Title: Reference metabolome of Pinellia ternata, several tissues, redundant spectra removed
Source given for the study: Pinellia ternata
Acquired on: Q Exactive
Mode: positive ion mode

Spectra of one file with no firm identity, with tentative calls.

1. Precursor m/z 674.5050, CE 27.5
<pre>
[55.0551, 10] C4H7+
[57.0707, 36] C4H9+
[67.0550, 10] C5H7+
[71.0863, 23] C5H11+
[73.0655, 10] C4H9O+
[79.0549, 8] C6H7+
[81.0705, 10] C6H9+
[83.0863, 6] C6H11+
[85.1018, 18] C6H13+
[87.0446, 9] C4H7O2+
[89.0603, 100] C4H9O2+
[93.0705, 6] C7H9+
[95.0861, 7] C7H11+
[97.1017, 11] C7H13+
[107.0860, 7] C8H11+
[109.1015, 5] C8H13+
[117.0913, 10] C6H13O2+
[133.0860, 56] C6H13O3+
[155.1792, 5] C11H23+
[177.1122, 23] C8H17O4+
[217.1433, 14] C11H21O4+
[221.1391, 5] C10H21O5+
[243.2318, 11] C15H31O2+
[287.2586, 6] C17H35O3+
[335.2584, 14] C21H35O3+
[477.3580, 15]
[657.4798, 5] C33H69O12+ (NH3 lost)
[674.5089, 7] precursor
</pre>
Tentatively CCCCCCCCCCCOCCOCCOCCOCCOCCOCCOCCOCCOCCOCCOCCO or a related isomer (C33H68O12, [M+NH4]+). Class: Organooxygen compounds.
Possible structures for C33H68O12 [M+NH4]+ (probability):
CCCCCCCCCCCOCCOCCOCCOCCOCCOCCOCCOCCOCCOCCOCCO (61%)
none of these (39%)

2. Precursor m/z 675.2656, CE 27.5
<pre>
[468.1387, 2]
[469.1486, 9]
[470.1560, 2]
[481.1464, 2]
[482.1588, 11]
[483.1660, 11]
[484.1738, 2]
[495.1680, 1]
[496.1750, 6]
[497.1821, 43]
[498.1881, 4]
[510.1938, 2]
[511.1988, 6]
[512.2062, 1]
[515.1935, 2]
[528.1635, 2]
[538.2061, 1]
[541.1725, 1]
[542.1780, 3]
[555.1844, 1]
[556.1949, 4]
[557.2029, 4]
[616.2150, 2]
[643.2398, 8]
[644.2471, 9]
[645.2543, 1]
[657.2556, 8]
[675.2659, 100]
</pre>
Mass differences fit H2O to 657.2556, CH4O to 643.2398. Tentative formulas, best first: C35H39N4O10+ (94% of fragment height). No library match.

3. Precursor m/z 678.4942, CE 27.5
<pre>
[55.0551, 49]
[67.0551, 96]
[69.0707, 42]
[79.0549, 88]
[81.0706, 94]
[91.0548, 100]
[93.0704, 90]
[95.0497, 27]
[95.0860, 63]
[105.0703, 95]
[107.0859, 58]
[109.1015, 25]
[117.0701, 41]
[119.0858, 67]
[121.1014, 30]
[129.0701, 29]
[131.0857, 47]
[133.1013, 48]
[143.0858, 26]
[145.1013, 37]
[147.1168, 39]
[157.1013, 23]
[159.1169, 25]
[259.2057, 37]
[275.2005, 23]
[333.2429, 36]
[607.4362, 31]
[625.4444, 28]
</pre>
By mass alone: 159.1169 C12H15+, 157.1013 C12H13+, 147.1168 C11H15+, 145.1013 C11H13+, 143.0858 C11H11+, 133.1013 C10H13+, 131.0857 C10H11+, 129.0701 C10H9+, 121.1014 C9H13+, 119.0858 C9H11+, 117.0701 C9H9+, 109.1015 C8H13+, 107.0859 C8H11+, 105.0703 C8H9+, 95.0860 C7H11+, 95.0497 C6H7O+, 93.0704 C7H9+, 91.0548 C7H7+. Possible markers: 91.0548 (benzyl or tropylium). No confident formula. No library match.

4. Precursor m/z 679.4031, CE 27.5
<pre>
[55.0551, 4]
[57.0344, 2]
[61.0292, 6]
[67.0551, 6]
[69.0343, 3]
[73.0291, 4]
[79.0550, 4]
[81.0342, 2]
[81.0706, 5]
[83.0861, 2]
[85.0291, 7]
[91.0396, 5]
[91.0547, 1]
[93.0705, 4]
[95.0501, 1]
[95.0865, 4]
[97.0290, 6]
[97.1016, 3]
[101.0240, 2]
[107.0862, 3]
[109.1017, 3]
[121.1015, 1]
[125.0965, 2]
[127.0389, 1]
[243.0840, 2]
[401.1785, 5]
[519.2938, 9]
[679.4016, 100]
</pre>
By mass alone: 127.0389 C6H7O3+, 125.0965 C8H13O+, 121.1015 C9H13+, 109.1017 C8H13+, 107.0862 C8H11+, 97.1016 C7H13+, 97.0290 C5H5O2+, 93.0705 C7H9+, 91.0547 C7H7+, 91.0396 C3H7O3+, 83.0861 C6H11+. Possible markers: 91.0547 (benzyl or tropylium). No confident formula. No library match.

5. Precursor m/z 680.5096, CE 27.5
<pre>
[55.0551, 26] C4H7+
[57.0344, 14] C3H5O+
[67.0551, 100] C5H7+
[69.0707, 25] C5H9+
[79.0550, 56] C6H7+
[81.0706, 79] C6H9+
[83.0862, 16] C6H11+
[91.0548, 38] C7H7+
[93.0705, 63] C7H9+
[95.0861, 51] C7H11+
[105.0703, 30] C8H9+
[107.0860, 40] C8H11+
[109.1016, 44] C8H13+
[119.0858, 23] C9H11+
[121.1014, 24] C9H13+
[131.0857, 16] C10H11+
[133.1012, 18] C10H13+
[135.1170, 17] C10H15+
[145.1013, 15] C11H13+
[149.1328, 13] C11H17+
[229.1433, 41] C12H21O4+
[269.1750, 23] C15H25O4+
[275.2007, 26] C18H27O2+
[335.2580, 93] C21H35O3+
[349.2371, 17] C21H33O4+
[489.3573, 28] C30H49O5+
[529.3887, 41]
[609.4505, 21] C39H61O5+ (H9NO3 lost)
</pre>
Ion formula probably C39H70NO8+.

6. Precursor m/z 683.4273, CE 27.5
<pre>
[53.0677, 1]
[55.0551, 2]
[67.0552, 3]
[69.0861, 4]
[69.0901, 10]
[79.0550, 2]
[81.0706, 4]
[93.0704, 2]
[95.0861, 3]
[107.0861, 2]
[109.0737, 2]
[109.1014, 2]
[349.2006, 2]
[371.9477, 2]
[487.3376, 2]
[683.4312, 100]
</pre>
By mass alone: 109.1014 C8H13+, 107.0861 C8H11+, 95.0861 C7H11+, 93.0704 C7H9+. No confident formula. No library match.

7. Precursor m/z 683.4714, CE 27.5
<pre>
[77.0090, 2]
[215.1130, 5]
[243.1442, 5]
[253.1288, 7] C10H21O7+
[271.1390, 5] C10H23O8+
[317.1970, 2]
[335.2070, 8] C16H31O7+
[353.2295, 100] C18H34NaO5+
[354.2332, 3]
[371.2277, 11] C16H35O9+
[683.4729, 4] precursor
</pre>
Ion formula probably C36H68NaO10+.

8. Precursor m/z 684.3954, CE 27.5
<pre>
[57.0343, 7] C3H5O+
[67.0550, 4] C5H7+
[69.0707, 3] C5H9+
[72.0815, 8] C4H10N+
[79.0549, 4] C6H7+
[81.0342, 2] C5H5O+
[81.0706, 7] C6H9+
[85.0291, 3] C4H5O2+
[91.0548, 20] C7H7+
[93.0703, 3] C7H9+
[95.0861, 4] C7H11+
[97.0652, 3] C6H9O+
[98.0969, 21] C6H12N+
[99.0446, 3] C5H7O2+
[99.0808, 3] C6H11O+
[105.0703, 2] C8H9+
[115.0547, 2] C9H7+
[117.0702, 17] C9H9+
[127.0392, 4] C6H7O3+
[129.0700, 8] C10H9+
[131.0857, 6] C10H11+
[141.0700, 2] C11H9+
[142.1227, 9] C8H16NO+
[143.0856, 6] C11H11+
[342.2790, 8] C23H36NO+
[360.2894, 19] C23H38NO2+
[378.3001, 3] C23H40NO3+
[684.3947, 100] precursor
</pre>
Ion formula probably C35H58NO12+.

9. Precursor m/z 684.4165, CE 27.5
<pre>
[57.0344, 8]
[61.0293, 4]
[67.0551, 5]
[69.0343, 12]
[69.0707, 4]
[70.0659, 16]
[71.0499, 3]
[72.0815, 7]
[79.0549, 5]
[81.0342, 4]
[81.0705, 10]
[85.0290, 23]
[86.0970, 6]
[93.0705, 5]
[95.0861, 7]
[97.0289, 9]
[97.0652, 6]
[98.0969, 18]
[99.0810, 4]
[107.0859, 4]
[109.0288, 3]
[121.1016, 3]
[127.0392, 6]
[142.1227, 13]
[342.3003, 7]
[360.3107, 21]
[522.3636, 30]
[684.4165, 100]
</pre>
Mass differences fit C6H10O5 to 522.3636, C12H20O10 to 360.3107. By mass alone: 142.1227 C8H16NO+, 127.0392 C6H7O3+, 121.1016 C9H13+, 109.0288 C6H5O2+, 107.0859 C8H11+, 99.0810 C6H11O+, 98.0969 C6H12N+, 97.0652 C6H9O+, 97.0289 C5H5O2+, 95.0861 C7H11+, 93.0705 C7H9+, 86.0970 C5H12N+, 85.0290 C4H5O2+, 79.0549 C6H7+. Possible markers: 86.0970 (leucine or isoleucine immonium). Tentative formulas, best first: C32H62NO14+ (71% of fragment height). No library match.

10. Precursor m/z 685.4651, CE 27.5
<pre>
[55.0552, 1] C4H7+
[57.0343, 1] C3H5O+
[67.0551, 3] C5H7+
[69.0706, 1] C5H9+
[79.0550, 2] C6H7+
[81.0706, 4] C6H9+
[91.0547, 1] C7H7+
[93.0707, 2] C7H9+
[95.0862, 2] C7H11+
[105.0707, 1] C8H9+
[107.0859, 1] C8H11+
[109.1020, 1] C8H13+
[121.1016, 1] C9H13+
[135.1171, 1] C10H15+
[169.9743, 1]
[333.2054, 1] C20H29O4+
[335.2593, 1] C21H35O3+
[351.2140, 6] C18H32NaO5+
[407.2418, 2] C21H36NaO6+
[651.5637, 1]
[685.4646, 100] precursor
</pre>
Ion formula probably C39H66NaO8+.

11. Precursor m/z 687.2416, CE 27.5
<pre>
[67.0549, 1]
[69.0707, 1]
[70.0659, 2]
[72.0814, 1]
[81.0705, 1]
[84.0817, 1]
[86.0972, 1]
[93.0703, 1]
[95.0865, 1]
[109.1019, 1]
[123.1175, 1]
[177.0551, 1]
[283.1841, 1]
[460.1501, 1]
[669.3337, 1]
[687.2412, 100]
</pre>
By mass alone: 123.1175 C9H15+, 93.0703 C7H9+, 81.0705 C6H9+, 72.0814 C4H10N+. No confident formula. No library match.

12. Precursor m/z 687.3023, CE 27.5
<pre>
[209.1071, 5] C14H13N2+
[211.1228, 2]
[222.1124, 3]
[223.1221, 5]
[224.1306, 4]
[225.1389, 4] C15H17N2+
[237.1029, 3]
[237.1384, 13] C16H17N2+
[238.1460, 7]
[239.1546, 4]
[265.1334, 10] C17H17N2O+
[266.1418, 3]
[267.1490, 4]
[273.1224, 3]
[297.1242, 3]
[315.1370, 3]
[325.1548, 8] C19H21N2O3+
[507.2411, 3]
[525.2498, 6] C31H33N4O4+
[549.2512, 3]
[567.2625, 4]
[595.2548, 4]
[609.2712, 10] C35H37N4O6+ (C2H6O3 lost)
[627.2810, 27] C35H39N4O7+ (C2H4O2 lost)
[637.2664, 4]
[655.2757, 100] C36H39N4O8+ (CH4O lost)
[656.2786, 9]
[687.2992, 5] precursor
</pre>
C37H43N4O9+; most likely C37H42N4O9 as [M+H]+. No structure assigned. Class: Tetrapyrroles and derivatives.

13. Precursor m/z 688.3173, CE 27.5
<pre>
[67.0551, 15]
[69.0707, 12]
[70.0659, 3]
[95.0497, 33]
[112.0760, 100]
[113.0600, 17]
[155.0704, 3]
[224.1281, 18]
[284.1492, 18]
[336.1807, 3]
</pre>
Tentative formulas, best first: C32H50NO15+ (73% of fragment height). If C32H50NO15+: fragments: 284.1492 C14H22NO5+, 224.1281 C12H18NO3+, 113.0600 C6H9O2+, 95.0497 C6H7O+, 69.0707 C5H9+, 67.0551 C5H7+. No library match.

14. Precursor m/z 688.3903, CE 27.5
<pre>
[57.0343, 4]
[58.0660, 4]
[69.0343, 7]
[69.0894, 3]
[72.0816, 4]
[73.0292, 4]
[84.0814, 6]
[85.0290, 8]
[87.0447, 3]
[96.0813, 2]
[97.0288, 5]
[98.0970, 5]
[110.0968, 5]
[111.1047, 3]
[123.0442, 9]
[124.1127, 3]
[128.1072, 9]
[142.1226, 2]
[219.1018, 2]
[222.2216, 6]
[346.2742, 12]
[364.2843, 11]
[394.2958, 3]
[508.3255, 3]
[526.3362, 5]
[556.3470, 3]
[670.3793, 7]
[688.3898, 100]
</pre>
Mass differences fit H2O to 670.3793, C5H8O4 to 556.3470, C12H20O10 to 364.2843. By mass alone: 142.1226 C8H16NO+, 128.1072 C7H14NO+, 124.1127 C8H14N+, 123.0442 C7H7O2+, 110.0968 C7H12N+, 98.0970 C6H12N+, 97.0288 C5H5O2+, 96.0813 C6H10N+, 87.0447 C4H7O2+, 85.0290 C4H5O2+, 84.0814 C5H10N+. Possible markers: 84.0814 (lysine or pipecolate immonium). No confident formula. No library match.

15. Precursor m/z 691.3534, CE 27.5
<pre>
[55.0552, 4]
[67.0551, 9] C5H7+
[69.0706, 6] C5H9+
[79.0549, 8] C6H7+
[81.0705, 11] C6H9+
[83.0497, 3]
[91.0548, 7] C7H7+
[93.0704, 10] C7H9+
[95.0860, 7] C7H11+
[105.0702, 9] C8H9+
[107.0495, 3]
[107.0859, 8] C8H11+
[109.0653, 3]
[117.0700, 3]
[119.0857, 6] C9H11+
[121.0651, 4] C8H9O+
[121.1015, 5] C9H13+
[131.0856, 8] C10H11+
[133.1013, 7] C10H13+
[135.1168, 3]
[145.1012, 6] C11H13+
[147.1167, 6] C11H15+
[159.1168, 4]
[257.1901, 4] C18H25O+
[275.2005, 28] C18H27O2+
[293.2112, 4]
[349.2372, 100] C21H33O4+
[367.2487, 3]
</pre>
Ion formula probably C33H55O15+.

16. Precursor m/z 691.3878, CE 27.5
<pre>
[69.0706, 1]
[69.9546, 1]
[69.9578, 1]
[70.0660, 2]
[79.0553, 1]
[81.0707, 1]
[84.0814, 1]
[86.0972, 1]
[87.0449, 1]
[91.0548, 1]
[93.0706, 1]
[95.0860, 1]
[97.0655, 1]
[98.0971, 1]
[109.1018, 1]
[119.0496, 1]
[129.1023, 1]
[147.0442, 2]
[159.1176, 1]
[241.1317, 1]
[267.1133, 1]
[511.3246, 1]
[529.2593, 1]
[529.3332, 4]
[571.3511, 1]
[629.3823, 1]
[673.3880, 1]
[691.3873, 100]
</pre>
Mass differences fit C6H12O6 to 511.3246. By mass alone: 159.1176 C12H15+, 129.1023 C6H13N2O+, 109.1018 C8H13+, 98.0971 C6H12N+, 95.0860 C7H11+, 91.0548 C7H7+, 84.0814 C5H10N+. Possible markers: 91.0548 (benzyl or tropylium). No confident formula. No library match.

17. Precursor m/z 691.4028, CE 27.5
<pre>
[55.0551, 1] C4H7+
[57.0343, 1] C3H5O+
[61.0292, 3] C2H5O2+
[67.0551, 5] C5H7+
[69.0343, 2] C4H5O+
[69.0706, 1] C5H9+
[71.0137, 1] C3H3O2+
[71.0499, 1] C4H7O+
[73.0291, 3] C3H5O2+
[79.0549, 2] C6H7+
[81.0340, 1] C5H5O+
[81.0706, 3] C6H9+
[83.0860, 1] C6H11+
[85.0292, 3] C4H5O2+
[91.0395, 2] C3H7O3+
[93.0705, 2] C7H9+
[95.0861, 2] C7H11+
[97.0290, 3] C5H5O2+
[101.0238, 1] C4H5O3+
[105.0706, 1] C8H9+
[107.0860, 1] C8H11+
[109.1017, 6] C8H13+
[119.0856, 1] C9H11+
[173.1175, 1] C9H17O3+
[243.0852, 1] C9H16NaO6+
[413.1774, 5] C18H30NaO9+
[519.2929, 4] C27H44NaO8+
[691.4021, 100] precursor
</pre>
Ion formula probably C36H60NaO11+.

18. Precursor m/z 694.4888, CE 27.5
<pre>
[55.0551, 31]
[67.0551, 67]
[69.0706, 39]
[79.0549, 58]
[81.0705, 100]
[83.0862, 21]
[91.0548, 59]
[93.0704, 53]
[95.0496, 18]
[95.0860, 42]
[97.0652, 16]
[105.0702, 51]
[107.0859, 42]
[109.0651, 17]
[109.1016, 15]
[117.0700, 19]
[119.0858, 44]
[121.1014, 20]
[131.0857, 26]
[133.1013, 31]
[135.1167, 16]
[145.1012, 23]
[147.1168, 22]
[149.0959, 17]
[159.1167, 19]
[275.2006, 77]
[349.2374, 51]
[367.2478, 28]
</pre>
By mass alone: 159.1167 C12H15+, 149.0959 C10H13O+, 147.1168 C11H15+, 145.1012 C11H13+, 135.1167 C10H15+, 133.1013 C10H13+, 131.0857 C10H11+, 121.1014 C9H13+, 119.0858 C9H11+, 117.0700 C9H9+, 109.1016 C8H13+, 109.0651 C7H9O+, 107.0859 C8H11+, 105.0702 C8H9+, 97.0652 C6H9O+, 95.0860 C7H11+, 95.0496 C6H7O+, 93.0704 C7H9+, 91.0548 C7H7+, 83.0862 C6H11+. Possible markers: 91.0548 (benzyl or tropylium). No confident formula. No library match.

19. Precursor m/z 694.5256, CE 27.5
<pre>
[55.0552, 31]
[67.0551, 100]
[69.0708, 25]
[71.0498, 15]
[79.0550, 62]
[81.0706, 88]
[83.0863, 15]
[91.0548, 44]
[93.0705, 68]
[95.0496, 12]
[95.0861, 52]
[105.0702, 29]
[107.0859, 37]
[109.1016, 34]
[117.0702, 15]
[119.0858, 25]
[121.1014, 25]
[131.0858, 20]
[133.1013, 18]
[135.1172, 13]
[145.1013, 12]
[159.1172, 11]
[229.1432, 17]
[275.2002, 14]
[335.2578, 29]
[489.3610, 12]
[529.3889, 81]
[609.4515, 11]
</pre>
By mass alone: 159.1172 C12H15+, 145.1013 C11H13+, 135.1172 C10H15+, 133.1013 C10H13+, 131.0858 C10H11+, 121.1014 C9H13+, 119.0858 C9H11+, 117.0702 C9H9+, 109.1016 C8H13+, 107.0859 C8H11+, 105.0702 C8H9+, 95.0861 C7H11+, 95.0496 C6H7O+, 93.0705 C7H9+, 91.0548 C7H7+. Possible markers: 91.0548 (benzyl or tropylium). No confident formula. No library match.
